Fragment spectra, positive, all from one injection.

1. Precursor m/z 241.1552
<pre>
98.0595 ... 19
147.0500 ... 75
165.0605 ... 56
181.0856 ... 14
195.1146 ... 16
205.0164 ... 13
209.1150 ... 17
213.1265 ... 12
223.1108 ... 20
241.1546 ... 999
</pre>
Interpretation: Ion formula C12H21N2O3+; adduct and structure open. This scan alone may not settle the call. tR 0.7 min.

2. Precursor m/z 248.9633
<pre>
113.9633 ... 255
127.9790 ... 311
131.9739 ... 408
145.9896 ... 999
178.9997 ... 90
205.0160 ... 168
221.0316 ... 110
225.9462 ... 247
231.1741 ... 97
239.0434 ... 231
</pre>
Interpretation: Probably not a sample metabolite as such: iron adduct ion, FeC5H9N2O4S+. Estimated probability 0.75. tR 0.7 min.

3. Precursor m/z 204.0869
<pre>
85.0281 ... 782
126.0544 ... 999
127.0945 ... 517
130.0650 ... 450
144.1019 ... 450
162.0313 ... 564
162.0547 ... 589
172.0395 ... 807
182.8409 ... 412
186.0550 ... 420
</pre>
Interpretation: Main product ions: 126.0544 C6H8NO2+, 85.0281 C4H5O2+. Ion formula probably C8H14NO5+. tR 0.8 min.

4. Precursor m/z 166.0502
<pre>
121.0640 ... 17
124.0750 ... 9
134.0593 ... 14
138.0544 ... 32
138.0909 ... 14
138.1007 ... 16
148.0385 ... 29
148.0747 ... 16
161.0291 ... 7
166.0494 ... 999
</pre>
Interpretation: Ion formula probably C8H8NO3+. tR 0.9 min.

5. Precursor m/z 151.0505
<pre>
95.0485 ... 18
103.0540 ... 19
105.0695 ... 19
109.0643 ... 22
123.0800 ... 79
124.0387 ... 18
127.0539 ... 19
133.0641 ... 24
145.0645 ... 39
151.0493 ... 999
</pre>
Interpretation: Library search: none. Formula: undetermined. Mass differences fit HCN to 124.0387. Fragments with one fitting formula: 127.0539 C10H7+, 124.0387 C6H6NO2+, 103.0540 C8H7+, 95.0485 C6H7O+. tR 1.8 min.

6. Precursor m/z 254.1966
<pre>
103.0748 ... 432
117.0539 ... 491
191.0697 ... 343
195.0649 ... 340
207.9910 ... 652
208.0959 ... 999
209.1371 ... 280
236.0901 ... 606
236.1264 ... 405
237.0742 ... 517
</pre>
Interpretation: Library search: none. Formula: undetermined. Mass differences fit C2H7N to 209.1371. tR 2.1 min.

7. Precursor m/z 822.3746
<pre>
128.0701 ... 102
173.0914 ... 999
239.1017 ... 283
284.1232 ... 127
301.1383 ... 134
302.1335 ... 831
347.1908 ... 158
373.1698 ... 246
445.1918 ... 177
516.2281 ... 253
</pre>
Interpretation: Ion formula probably C33H56N7O17+. Estimated probability 0.69. tR 2.1 min.

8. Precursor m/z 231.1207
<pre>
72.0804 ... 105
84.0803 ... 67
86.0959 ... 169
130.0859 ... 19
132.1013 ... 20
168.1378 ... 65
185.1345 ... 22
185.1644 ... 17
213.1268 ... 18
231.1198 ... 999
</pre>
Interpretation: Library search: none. Formula: undetermined. Fragments with one fitting formula: 168.1378 C10H18NO+, 86.0959 C5H12N+, 84.0803 C5H10N+, 72.0804 C4H10N+. Possible markers: 86.0959 (leucine or isoleucine immonium), 84.0803 (lysine or pipecolate immonium). tR 2.1 min.

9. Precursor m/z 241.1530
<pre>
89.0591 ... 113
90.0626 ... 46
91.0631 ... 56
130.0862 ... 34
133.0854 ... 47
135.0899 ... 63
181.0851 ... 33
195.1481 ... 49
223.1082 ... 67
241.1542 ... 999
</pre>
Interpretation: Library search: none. Formula: undetermined. Fragments with one fitting formula: 130.0862 C6H12NO2+, 89.0591 C4H9O2+. Possible markers: 89.0591 (polyethylene glycol unit). tR 2.2 min.

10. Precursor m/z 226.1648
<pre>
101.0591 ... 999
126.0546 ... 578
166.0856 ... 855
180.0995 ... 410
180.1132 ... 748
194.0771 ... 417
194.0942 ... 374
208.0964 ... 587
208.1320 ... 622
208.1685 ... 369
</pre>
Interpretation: Ion formula probably C9H24NO5+. Another ion of the same compound would help confirm this. tR 2.6 min.

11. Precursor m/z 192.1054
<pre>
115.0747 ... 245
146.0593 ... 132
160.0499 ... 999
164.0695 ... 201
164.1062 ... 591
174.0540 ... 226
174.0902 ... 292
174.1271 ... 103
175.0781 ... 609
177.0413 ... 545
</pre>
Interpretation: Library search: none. Formula: undetermined. Mass differences fit NH3 to 175.0781. Fragments with one fitting formula: 115.0747 C6H11O2+. tR 2.9 min.

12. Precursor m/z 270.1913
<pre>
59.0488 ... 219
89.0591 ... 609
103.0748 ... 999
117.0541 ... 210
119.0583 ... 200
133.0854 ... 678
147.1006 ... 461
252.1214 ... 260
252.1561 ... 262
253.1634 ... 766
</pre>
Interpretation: Tentatively 2,5,8,11,14-Pentaoxahexadecan-16-ol, COCCOCCOCCOCCOCCO (C11H24O6, [M+NH4]+). Estimated probability 0.61. tR 3.0 min.
Chance of each structure for C11H24O6 [M+NH4]+: 2,5,8,11,14-Pentaoxahexadecan-16-ol, COCCOCCOCCOCCOCCO (0.61); none of these (0.39)

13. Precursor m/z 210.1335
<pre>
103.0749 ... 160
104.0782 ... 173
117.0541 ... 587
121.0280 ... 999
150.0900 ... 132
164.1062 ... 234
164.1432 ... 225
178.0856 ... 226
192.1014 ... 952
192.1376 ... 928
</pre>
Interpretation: Ion formula C8H20NO5+; adduct and structure open. Another ion of the same compound would help confirm this. tR 3.1 min.

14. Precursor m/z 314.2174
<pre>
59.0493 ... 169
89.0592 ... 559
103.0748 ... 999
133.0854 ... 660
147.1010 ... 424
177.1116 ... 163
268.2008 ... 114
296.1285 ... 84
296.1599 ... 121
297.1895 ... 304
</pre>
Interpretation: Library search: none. Formula: undetermined. Mass differences fit NH3 to 297.1895. Fragments with one fitting formula: 103.0748 C5H11O2+, 89.0592 C4H9O2+, 59.0493 C3H7O+. Possible markers: 89.0592 (polyethylene glycol unit). tR 3.3 min.

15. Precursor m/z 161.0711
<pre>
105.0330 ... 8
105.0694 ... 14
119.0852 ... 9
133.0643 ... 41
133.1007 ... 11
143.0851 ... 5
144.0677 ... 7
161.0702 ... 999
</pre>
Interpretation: Assigned ions: 105.0694 C8H9+, 105.0330 C7H5O+. C9H9N2O+; most likely C9H8N2O as [M+H]+. No structure assigned. tR 3.7 min.

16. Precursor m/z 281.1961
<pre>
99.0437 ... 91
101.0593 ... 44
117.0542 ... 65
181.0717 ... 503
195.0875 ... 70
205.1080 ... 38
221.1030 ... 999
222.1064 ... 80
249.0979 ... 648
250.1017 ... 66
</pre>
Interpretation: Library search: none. Formula: undetermined. tR 4.1 min.

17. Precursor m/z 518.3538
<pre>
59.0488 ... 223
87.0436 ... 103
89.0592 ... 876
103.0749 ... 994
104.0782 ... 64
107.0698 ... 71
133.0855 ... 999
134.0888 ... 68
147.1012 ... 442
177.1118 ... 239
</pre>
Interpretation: C23H52NO11+; most likely C23H48O11 as [M+NH4]+. No structure assigned. Likely class: Organooxygen compounds. This scan alone may not settle the call. Estimated probability 0.86. tR 4.2 min.

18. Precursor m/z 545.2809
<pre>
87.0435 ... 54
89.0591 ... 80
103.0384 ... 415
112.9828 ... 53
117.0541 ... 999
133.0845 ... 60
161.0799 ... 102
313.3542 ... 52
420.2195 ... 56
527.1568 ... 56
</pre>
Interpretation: Assigned ions: 161.0799 C7H13O4+, 117.0541 C5H9O3+, 103.0384 C4H7O3+, 89.0591 C4H9O2+, 87.0435 C4H7O2+. Tentatively COC(=O)COCCOCCOCCOCCOCCOCCOCCOCCOCCOCC(=O)O (C23H44O14, [M+H]+). Estimated probability 0.62. tR 4.6 min.
Chance of each structure for C23H44O14 [M+H]+: COC(=O)COCCOCCOCCOCCOCCOCCOCCOCCOCCOCC(=O)O (0.62); none of these (0.38)

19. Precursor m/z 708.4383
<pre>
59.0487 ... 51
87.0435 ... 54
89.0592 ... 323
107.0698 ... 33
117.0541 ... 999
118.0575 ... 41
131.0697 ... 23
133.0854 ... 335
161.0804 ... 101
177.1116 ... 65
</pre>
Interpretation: Peaks explained: 161.0804 C7H13O4+, 117.0541 C5H9O3+, 89.0592 C4H9O2+. C31H66NO16+; most likely C31H62O16 as [M+NH4]+. No structure assigned. Estimated probability 0.78. tR 4.9 min.
Chance of each structure for C31H62O16 [M+NH4]+: CCOCCOCCOCCOCCOCCOCCOCCOCCOCCOCCOCCOCCOCCOCC(=O)OC (in silico) (0.07); CCOC(=O)CCOCCOCCOCCOCCOCCOCCOCCOCCOCCOCCOCCOCCOCCO (in silico) (0.06); OCCOCCOCCOCCOCCOCCOCCOCCOCCOCCOCCOCCOCCOCCOCC1CO1 (0.03); none of these (0.84)

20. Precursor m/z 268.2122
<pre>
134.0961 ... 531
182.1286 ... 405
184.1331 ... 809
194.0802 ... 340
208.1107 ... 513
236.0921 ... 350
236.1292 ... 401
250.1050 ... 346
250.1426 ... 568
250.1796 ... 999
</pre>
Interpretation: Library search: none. Formula: undetermined. tR 5.1 min.

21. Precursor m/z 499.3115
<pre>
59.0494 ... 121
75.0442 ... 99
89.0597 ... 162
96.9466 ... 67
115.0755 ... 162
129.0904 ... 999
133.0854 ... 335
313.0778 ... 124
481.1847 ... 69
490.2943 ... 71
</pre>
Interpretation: Ion formula probably C23H47O11+. Another ion of the same compound would help confirm this. Estimated probability 0.88. tR 6.2 min.

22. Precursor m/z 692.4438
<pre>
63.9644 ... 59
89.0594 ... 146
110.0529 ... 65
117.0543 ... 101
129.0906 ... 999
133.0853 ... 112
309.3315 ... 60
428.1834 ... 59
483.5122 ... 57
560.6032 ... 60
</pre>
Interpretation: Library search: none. Formula: undetermined. Fragments with one fitting formula: 129.0906 C7H13O2+, 117.0543 C5H9O3+, 89.0594 C4H9O2+. tR 6.6 min.

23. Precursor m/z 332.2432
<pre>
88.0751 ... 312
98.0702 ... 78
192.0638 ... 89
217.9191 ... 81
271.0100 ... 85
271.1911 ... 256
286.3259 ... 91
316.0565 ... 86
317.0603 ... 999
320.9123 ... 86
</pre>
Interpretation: Ion formula C17H34NO5+; adduct and structure open. This scan alone may not settle the call. tR 6.7 min.

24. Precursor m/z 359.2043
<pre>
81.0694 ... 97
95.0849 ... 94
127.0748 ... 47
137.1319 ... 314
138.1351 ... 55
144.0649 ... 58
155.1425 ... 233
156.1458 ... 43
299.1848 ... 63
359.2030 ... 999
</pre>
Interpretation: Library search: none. Ranked ion formulas (unconfirmed): C16H32NaO7+ (score 0.14, explains 61%). Fragments with one fitting formula: 155.1425 C10H19O+, 144.0649 C6H10NO3+, 137.1319 C10H17+, 127.0748 C7H11O2+, 95.0849 C7H11+, 81.0694 C6H9+. tR 6.8 min.

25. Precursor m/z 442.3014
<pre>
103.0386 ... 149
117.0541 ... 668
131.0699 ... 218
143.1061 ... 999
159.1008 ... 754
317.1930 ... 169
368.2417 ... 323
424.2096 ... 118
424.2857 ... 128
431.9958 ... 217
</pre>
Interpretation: Peaks explained: 159.1008 C8H15O3+, 143.1061 C8H15O2+. Ion formula probably C20H44NO9+. Estimated probability 0.51. tR 6.8 min.

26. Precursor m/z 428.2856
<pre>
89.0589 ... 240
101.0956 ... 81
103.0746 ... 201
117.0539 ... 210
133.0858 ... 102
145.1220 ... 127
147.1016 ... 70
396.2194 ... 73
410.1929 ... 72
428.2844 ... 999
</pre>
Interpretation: Ion formula C19H42NO9+; adduct and structure open. Likely class: Carboxylic acids and derivatives. This scan alone may not settle the call. Estimated probability 0.97. tR 6.8 min.

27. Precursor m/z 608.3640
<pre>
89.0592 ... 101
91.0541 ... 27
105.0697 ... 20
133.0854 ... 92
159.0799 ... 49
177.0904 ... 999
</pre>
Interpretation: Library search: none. Ranked ion formulas (unconfirmed): C29H54NO12+ (score 0.75, explains 95%). If C29H54NO12+: fragments: 177.0904 C11H13O2+, 89.0592 C4H9O2+. tR 6.9 min.

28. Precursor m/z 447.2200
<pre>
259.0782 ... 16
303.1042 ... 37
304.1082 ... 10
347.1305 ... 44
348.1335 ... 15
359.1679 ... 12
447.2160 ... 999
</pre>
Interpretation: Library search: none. Ranked ion formulas (unconfirmed): C19H36NaO10+ (score 0.43, explains 74%). tR 6.9 min.

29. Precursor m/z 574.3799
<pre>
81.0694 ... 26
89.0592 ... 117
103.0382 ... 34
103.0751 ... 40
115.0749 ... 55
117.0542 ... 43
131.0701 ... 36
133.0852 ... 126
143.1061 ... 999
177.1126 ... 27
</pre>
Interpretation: Tentatively CCCCCC(=O)OCCOCCOCCOCCOCCOCCOCCOCCOCCOCCO (C26H52O12, [M+NH4]+). Likely class: Fatty Acyls. Estimated probability 0.70. tR 6.9 min.
Chance of each structure for C26H52O12 [M+NH4]+: CCCCCC(=O)OCCOCCOCCOCCOCCOCCOCCOCCOCCOCCO (0.70); none of these (0.30)

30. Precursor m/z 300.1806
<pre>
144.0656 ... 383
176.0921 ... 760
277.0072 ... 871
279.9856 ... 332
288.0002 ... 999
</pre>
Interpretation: Ion formula probably C15H26NO5+. tR 7.3 min.

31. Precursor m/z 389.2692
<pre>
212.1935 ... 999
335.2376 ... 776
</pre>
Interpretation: Ion formula C24H37O4+; adduct and structure open. This scan alone may not settle the call. tR 8.2 min.

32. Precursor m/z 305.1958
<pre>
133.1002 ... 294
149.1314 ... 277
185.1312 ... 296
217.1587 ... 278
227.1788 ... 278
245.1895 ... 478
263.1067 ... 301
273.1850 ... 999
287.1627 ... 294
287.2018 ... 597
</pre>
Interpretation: Ion formula probably C15H29O6+. Another ion of the same compound would help confirm this. tR 8.2 min.

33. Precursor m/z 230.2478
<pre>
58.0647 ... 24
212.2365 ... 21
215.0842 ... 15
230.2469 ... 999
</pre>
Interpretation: Peaks explained: 212.2365 C14H30N+, 58.0647 C3H8N+. C14H32NO+; most likely C14H31NO as [M+H]+. No structure assigned. Estimated probability 0.76. tR 8.4 min.
Chance of each structure for C14H31NO [M+H]+: 12-(dimethylamino)dodecan-6-ol, CCCCCC(O)CCCCCCN(C)C (0.10); CCCCCCCCC(CN(C)C)C(C)O (in silico) (0.07); 1-(dimethylamino)dodecan-3-ol, CCCCCCCCCC(O)CCN(C)C (0.04); CCCCCCCC(O)C(CC)CN(C)C (in silico) (0.03); none of these (0.76)

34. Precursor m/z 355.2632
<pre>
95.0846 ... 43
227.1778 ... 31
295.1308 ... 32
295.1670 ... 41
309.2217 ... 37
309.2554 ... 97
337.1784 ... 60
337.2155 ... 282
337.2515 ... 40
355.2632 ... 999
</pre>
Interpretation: Fragment formulas: 337.2515 C24H33O+, 309.2554 C23H33+, 227.1778 C17H23+, 95.0846 C7H11+. Ion formula probably C24H35O2+. tR 8.4 min.

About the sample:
Source given for the study: environmental samples
MS platform: LTQ Orbitrap Elite
Study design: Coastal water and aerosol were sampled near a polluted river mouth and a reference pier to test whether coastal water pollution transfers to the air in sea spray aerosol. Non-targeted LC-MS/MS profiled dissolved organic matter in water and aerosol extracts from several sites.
Setting: river water (Tijuana River)
Method: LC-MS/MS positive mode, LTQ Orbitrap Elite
Site: Tijuana River
Latitude and longitude as deposited: 32.55 N, 117.08 W
Material: seawater or river water
Extract: PPL solid-phase extraction
Dataset: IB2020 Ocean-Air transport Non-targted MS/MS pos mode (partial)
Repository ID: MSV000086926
